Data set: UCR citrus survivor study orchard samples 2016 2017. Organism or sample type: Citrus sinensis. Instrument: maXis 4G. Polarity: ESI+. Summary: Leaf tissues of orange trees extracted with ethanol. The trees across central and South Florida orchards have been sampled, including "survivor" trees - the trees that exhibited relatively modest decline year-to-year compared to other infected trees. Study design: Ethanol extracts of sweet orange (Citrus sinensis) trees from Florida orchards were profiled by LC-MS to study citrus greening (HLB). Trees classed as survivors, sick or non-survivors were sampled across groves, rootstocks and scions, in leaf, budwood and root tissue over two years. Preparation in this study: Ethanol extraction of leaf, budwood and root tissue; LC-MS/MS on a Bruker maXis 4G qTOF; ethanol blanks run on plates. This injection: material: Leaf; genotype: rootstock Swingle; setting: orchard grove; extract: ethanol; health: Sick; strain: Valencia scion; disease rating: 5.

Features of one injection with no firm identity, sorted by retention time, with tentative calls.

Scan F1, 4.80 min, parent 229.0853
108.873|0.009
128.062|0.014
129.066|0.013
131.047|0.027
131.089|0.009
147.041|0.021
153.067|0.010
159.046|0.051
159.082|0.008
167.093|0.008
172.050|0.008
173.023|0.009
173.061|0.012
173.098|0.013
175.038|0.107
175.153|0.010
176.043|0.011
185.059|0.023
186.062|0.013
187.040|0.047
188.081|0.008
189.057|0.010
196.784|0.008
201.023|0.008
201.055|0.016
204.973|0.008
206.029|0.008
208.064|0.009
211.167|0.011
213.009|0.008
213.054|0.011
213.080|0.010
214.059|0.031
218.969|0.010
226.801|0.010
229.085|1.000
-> Likely formula C14H12O3 ([M+H]+, ion C14H13O3+). Class: Coumarins and derivatives. This scan alone may not settle the call. (p = 0.80).
Possible structures for C14H12O3 [M+H]+ (probability): Seselin, CC1(C)C=Cc2c(ccc3ccc(=O)oc23)O1: 8%; angenomalin, C=C(C)C1Cc2c(ccc3ccc(=O)oc23)O1: 7%; none of these: 85%
Assigned peaks: 173.061 = C11H9O2+; 175.038 = C10H7O3+; 185.059 = C12H9O2+; 187.040 = C11H7O3+; 201.055 = C12H9O3+; 213.054 = C13H9O3+; 229.085 = precursor

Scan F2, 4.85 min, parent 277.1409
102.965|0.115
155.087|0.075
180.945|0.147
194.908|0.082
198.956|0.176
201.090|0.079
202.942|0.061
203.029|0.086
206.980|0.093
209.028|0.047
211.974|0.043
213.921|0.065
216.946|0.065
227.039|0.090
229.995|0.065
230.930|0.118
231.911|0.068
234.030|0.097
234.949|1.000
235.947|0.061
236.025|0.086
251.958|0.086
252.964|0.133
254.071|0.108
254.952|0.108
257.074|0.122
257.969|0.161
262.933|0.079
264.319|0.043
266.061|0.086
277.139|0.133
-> Ion formula probably C14H22NaO4+. Another ion of the same compound would help confirm this. Much of the strong signal is not assigned to this ion.

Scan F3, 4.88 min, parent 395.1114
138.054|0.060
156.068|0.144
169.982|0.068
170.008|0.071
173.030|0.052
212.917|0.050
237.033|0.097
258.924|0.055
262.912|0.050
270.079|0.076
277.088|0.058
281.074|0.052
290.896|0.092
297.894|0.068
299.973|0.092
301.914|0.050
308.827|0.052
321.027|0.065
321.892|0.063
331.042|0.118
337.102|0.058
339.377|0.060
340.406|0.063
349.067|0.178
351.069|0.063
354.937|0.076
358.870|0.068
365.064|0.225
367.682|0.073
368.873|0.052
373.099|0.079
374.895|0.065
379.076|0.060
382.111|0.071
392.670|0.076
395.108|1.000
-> Ion formula probably C20H20NaO7+.
